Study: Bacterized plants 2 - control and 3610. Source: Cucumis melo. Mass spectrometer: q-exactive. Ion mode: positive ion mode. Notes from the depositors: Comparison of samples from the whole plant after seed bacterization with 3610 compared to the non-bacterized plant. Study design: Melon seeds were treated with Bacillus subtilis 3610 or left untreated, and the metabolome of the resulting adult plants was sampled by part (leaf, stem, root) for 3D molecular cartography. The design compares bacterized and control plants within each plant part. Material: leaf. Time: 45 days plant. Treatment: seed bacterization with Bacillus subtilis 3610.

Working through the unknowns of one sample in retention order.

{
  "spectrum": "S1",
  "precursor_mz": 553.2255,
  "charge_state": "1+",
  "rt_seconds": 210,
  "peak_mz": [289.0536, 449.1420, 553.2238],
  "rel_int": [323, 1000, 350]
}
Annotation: Candidate ion formulas, none certain: C25H38NaO12+ (65% of fragment height). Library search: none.

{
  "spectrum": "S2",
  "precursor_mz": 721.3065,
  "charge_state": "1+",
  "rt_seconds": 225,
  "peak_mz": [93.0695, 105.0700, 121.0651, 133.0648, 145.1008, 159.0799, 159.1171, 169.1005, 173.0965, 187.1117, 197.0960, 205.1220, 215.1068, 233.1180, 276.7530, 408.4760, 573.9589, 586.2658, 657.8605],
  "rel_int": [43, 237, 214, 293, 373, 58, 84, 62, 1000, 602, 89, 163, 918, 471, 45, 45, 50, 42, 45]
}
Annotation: Candidate ion formulas, none certain: C36H49O15+ (87% of fragment height). Top candidate: [M+H]+ of C36H48O15. Assuming C36H49O15+: peaks explained: 233.1180 C14H17O3+, 215.1068 C14H15O2+, 205.1220 C13H17O2+, 197.0960 C14H13O+, 187.1117 C13H15O+, 173.0965 C12H13O+, 169.1005 C13H13+, 159.1171 C12H15+, 159.0799 C11H11O+, 145.1008 C11H13+, 133.0648 C9H9O+, 121.0651 C8H9O+, 105.0700 C8H9+, 93.0695 C7H9+. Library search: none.

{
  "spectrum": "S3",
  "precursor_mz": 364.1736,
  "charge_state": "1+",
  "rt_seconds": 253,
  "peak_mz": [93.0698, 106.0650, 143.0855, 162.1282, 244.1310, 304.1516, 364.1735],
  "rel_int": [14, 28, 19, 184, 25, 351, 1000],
  "ann": ["C7H9+", "C7H8N+", "C11H11+", "C11H16N+", "C13H19NNaO2+", "C15H23NNaO4+ loss of C2H4O2", "precursor"]
}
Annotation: Tentative composition C17H27NNaO6+. (p = 0.71)

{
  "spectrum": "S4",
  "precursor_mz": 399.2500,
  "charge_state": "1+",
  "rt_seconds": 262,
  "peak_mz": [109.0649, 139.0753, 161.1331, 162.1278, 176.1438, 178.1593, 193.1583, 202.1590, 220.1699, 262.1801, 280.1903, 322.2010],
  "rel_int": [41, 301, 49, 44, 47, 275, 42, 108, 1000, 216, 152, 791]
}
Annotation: Candidate ion formulas, none certain: C20H35N2O6+ (98% of fragment height). Top candidate: [M+H]+ of C20H34N2O6. Assuming C20H35N2O6+: fragment formulas: 322.2010 C18H28NO4+, 280.1903 C16H26NO3+, 262.1801 C16H24NO2+, 220.1699 C14H22NO+, 202.1590 C14H20N+, 193.1583 C13H21O+, 178.1593 C12H20N+, 176.1438 C12H18N+, 162.1278 C11H16N+, 161.1331 C12H17+, 139.0753 C8H11O2+, 109.0649 C7H9O+. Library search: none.

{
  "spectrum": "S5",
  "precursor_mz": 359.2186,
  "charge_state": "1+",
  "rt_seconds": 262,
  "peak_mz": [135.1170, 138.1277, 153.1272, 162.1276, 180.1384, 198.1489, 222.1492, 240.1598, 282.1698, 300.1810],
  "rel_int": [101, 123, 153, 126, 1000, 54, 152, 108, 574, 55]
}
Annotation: Candidate ion formulas, none certain: C17H31N2O6+ (88% of fragment height). Top candidate: [M+H]+ of C17H30N2O6. Assuming C17H31N2O6+: fragments: 300.1810 C15H26NO5+, 282.1698 C15H24NO4+, 240.1598 C13H22NO3+, 222.1492 C13H20NO2+, 198.1489 C11H20NO2+, 180.1384 C11H18NO+, 162.1276 C11H16N+, 153.1272 C10H17O+, 138.1277 C9H16N+, 135.1170 C10H15+. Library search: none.

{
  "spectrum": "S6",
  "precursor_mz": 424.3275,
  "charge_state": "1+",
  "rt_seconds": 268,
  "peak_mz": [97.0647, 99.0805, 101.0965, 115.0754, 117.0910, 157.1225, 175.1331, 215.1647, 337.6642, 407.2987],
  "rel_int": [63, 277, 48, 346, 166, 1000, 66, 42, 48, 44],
  "ann": ["C6H9O+", "C6H11O+", "C6H13O+", "C6H11O2+", "C6H13O2+", "C9H17O2+", "C9H19O3+", "C12H23O3+", "", ""]
}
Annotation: Tentatively C=CCOCC(C)OCC(C)OCC(C)OCC(C)OCC(C)OCC(C)O (C21H42O7, [M+NH4]+). Class: Organooxygen compounds. (p = 0.62).
Ranked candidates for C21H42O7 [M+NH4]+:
  C=CCOCC(C)OCC(C)OCC(C)OCC(C)OCC(C)OCC(C)O, p=0.62
  something else, p=0.38

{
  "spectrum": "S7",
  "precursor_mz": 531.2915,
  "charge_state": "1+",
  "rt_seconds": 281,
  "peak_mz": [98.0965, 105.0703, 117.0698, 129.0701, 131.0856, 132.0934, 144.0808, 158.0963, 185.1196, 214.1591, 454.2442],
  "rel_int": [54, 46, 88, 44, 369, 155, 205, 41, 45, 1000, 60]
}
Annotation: By mass alone: 144.0808 C10H10N+, 131.0856 C10H11+, 117.0698 C9H9+, 98.0965 C6H12N+. Candidate ion formulas, none certain: C25H43N2O10+ (94% of fragment height). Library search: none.

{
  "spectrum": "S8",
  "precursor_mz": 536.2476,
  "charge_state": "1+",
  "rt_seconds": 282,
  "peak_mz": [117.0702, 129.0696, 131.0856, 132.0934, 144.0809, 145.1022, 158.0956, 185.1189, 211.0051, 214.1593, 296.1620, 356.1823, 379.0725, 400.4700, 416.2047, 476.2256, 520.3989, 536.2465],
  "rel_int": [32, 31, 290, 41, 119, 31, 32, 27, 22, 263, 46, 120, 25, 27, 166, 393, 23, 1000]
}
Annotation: Precursor loses C2H4O2 to 476.2256, C6H12O6 to 356.1823. By mass alone: 144.0809 C10H10N+, 131.0856 C10H11+, 129.0696 C10H9+, 117.0702 C9H9+. No formula scored well. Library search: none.

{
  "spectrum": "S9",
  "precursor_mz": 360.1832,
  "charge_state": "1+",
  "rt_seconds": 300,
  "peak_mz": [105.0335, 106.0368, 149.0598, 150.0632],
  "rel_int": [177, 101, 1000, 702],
  "ann": ["C7H5O+", "", "C9H9O2+", ""]
}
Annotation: Tentative composition C20H26NO5+. (p = 0.53)

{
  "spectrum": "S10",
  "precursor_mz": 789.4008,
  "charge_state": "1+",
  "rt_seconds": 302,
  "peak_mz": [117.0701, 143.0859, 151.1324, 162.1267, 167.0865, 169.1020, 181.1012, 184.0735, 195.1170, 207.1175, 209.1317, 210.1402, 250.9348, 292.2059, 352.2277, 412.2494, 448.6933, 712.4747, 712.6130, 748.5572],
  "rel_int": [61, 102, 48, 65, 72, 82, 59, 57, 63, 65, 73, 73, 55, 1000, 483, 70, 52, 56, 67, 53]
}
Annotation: By mass alone: 169.1020 C13H13+, 143.0859 C11H11+, 117.0701 C9H9+. No formula scored well. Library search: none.

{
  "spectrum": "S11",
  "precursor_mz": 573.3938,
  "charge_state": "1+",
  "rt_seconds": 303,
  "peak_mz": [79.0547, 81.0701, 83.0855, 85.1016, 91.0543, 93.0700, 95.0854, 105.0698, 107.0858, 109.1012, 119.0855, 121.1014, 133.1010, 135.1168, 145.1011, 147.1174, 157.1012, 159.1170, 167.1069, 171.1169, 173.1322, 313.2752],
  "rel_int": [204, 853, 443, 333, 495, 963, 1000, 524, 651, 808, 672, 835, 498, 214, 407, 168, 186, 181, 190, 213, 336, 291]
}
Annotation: Candidate ion formulas, none certain: C38H53O4+ (100% of fragment height). Assuming C38H53O4+: fragments: 313.2752 C19H37O3+, 173.1322 C13H17+, 171.1169 C13H15+, 167.1069 C10H15O2+, 159.1170 C12H15+, 157.1012 C12H13+, 147.1174 C11H15+, 145.1011 C11H13+, 135.1168 C10H15+, 133.1010 C10H13+, 121.1014 C9H13+, 119.0855 C9H11+, 109.1012 C8H13+, 107.0858 C8H11+, 105.0698 C8H9+, 95.0854 C7H11+, 93.0700 C7H9+, 91.0543 C7H7+, 85.1016 C6H13+, 83.0855 C6H11+, 81.0701 C6H9+, 79.0547 C6H7+. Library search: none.

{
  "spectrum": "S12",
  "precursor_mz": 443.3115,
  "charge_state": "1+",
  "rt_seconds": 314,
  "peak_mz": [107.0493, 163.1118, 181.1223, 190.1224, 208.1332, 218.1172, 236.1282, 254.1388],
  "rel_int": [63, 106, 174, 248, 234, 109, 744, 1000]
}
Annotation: Candidate ion formulas, none certain: C23H43N2O6+ (98% of fragment height). Top candidate: [M+H]+ of C23H42N2O6. Assuming C23H43N2O6+: peaks explained: 254.1388 C13H20NO4+, 236.1282 C13H18NO3+, 218.1172 C13H16NO2+, 208.1332 C12H18NO2+, 190.1224 C12H16NO+, 181.1223 C11H17O2+, 163.1118 C11H15O+, 107.0493 C7H7O+. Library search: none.

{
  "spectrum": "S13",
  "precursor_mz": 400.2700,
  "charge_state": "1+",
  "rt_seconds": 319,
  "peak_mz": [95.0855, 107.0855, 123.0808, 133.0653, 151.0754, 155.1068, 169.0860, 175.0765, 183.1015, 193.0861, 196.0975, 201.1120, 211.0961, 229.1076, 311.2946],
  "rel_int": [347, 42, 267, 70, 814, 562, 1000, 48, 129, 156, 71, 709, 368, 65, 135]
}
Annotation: Candidate ion formulas, none certain: C21H38NO6+ (89% of fragment height). Assuming C21H38NO6+: assigned ions: 229.1076 C11H17O5+, 211.0961 C11H15O4+, 201.1120 C10H17O4+, 196.0975 C10H14NO3+, 193.0861 C11H13O3+, 183.1015 C10H15O3+, 175.0765 C11H11O2+, 169.0860 C9H13O3+, 155.1068 C9H15O2+, 151.0754 C9H11O2+, 133.0653 C9H9O+, 123.0808 C8H11O+, 107.0855 C8H11+, 95.0855 C7H11+. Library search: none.

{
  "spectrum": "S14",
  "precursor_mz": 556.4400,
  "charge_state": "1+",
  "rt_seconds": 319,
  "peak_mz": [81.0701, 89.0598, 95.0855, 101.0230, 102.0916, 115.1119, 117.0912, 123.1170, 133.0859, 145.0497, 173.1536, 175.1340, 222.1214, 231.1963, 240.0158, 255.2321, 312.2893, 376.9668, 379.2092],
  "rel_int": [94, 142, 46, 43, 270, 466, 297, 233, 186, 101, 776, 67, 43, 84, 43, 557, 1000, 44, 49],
  "ann": ["C6H9+", "C4H9O2+", "C7H11+", "C4H5O3+", "", "C7H15O+", "C6H13O2+", "C9H15+", "C6H13O3+", "C6H9O4+", "C10H21O2+", "C9H19O3+", "", "C13H27O3+", "", "C16H31O2+", "", "", ""]
}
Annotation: Tentative composition C28H62NO9+. A better scan would help confirm this. (p = 0.83)

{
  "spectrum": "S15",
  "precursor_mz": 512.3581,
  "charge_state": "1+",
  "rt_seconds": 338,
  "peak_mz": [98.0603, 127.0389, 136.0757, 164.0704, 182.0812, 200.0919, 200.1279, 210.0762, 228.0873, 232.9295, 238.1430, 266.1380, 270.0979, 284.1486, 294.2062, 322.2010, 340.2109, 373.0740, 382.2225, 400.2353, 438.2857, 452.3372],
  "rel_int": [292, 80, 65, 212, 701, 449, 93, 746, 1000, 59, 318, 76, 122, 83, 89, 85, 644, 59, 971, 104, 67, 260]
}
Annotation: Precursor loses C2H4O2 to 452.3372. By mass alone: 136.0757 C8H10NO+, 127.0389 C6H7O3+, 98.0603 C5H8NO+. No formula scored well. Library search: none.

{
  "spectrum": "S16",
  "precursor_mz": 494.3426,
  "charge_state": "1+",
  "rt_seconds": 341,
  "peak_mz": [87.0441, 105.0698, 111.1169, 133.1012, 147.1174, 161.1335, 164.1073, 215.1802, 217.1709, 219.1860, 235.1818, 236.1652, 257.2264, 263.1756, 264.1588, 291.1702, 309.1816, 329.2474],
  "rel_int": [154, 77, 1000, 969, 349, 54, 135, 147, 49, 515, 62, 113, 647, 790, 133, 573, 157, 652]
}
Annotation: By mass alone: 164.1073 C10H14NO+, 147.1174 C11H15+, 133.1012 C10H13+, 111.1169 C8H15+, 105.0698 C8H9+, 87.0441 C4H7O2+. No formula scored well. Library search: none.

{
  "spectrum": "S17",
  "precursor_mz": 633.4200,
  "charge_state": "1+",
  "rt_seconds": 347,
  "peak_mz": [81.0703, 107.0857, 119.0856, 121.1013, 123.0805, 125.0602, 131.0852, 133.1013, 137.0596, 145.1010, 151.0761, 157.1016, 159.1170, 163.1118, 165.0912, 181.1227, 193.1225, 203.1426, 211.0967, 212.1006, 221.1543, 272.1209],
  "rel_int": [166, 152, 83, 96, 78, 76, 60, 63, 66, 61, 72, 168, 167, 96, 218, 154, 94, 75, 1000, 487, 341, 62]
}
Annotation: By mass alone: 163.1118 C11H15O+, 159.1170 C12H15+, 157.1016 C12H13+, 151.0761 C9H11O2+, 145.1010 C11H13+, 133.1013 C10H13+, 131.0852 C10H11+, 125.0602 C7H9O2+, 123.0805 C8H11O+, 121.1013 C9H13+, 119.0856 C9H11+, 107.0857 C8H11+, 81.0703 C6H9+. No formula scored well. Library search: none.

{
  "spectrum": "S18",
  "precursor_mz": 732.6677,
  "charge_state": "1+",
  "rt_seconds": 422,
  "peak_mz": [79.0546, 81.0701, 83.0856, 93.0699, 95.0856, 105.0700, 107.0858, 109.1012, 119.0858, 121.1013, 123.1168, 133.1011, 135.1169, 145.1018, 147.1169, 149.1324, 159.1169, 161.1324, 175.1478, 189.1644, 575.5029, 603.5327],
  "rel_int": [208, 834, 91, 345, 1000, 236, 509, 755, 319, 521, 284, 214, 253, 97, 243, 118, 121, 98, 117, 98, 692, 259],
  "ann": ["C6H7+", "C6H9+", "C6H11+", "C7H9+", "C7H11+", "C8H9+", "C8H11+", "C8H13+", "C9H11+", "C9H13+", "C9H15+", "C10H13+", "C10H15+", "C11H13+", "C11H15+", "C11H17+", "C12H15+", "C12H17+", "C13H19+", "C14H21+", "", ""]
}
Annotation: C50H86NO2+; most likely C50H82O2 as [M+NH4]+. No structure assigned. Class: Prenol lipids. (p = 0.75)

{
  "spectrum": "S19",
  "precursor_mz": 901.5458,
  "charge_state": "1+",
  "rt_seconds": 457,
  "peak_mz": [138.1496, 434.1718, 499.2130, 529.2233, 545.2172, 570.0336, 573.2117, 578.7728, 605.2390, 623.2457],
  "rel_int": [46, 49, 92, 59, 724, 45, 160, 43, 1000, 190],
  "ann": ["", "C24H24N3O5+", "", "", "C33H29N4O4+", "", "C34H29N4O5+", "", "C35H33N4O6+", ""]
}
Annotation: C55H73N4O7+; most likely C55H72N4O7 as [M+H]+. No structure assigned. (p = 0.86).
Ranked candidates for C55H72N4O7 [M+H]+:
  C=Cc1c(C)c2cc3nc(c4c5[nH]c(cc6nc(cc1[nH]2)C(C=O)=C6CC)c(C)c5C(=O)C4(O)C(=O)OC)C(CCC(=O)OCC=C(C)CCCC(C)CCCC(C)CCCC(C)C)C3C, p=0.30
  C=Cc1c(C)c2cc3nc(c4c5[nH]c(cc6nc(cc1[nH]2)C(C=O)=C6CC)c(C)c5C(=O)C4C(=O)OC)C(CCC(=O)OCC=C(C)CCCC(C)CCCC(C)CCCC(C)C)C3(C)O (in silico), p=0.03
  something else, p=0.67
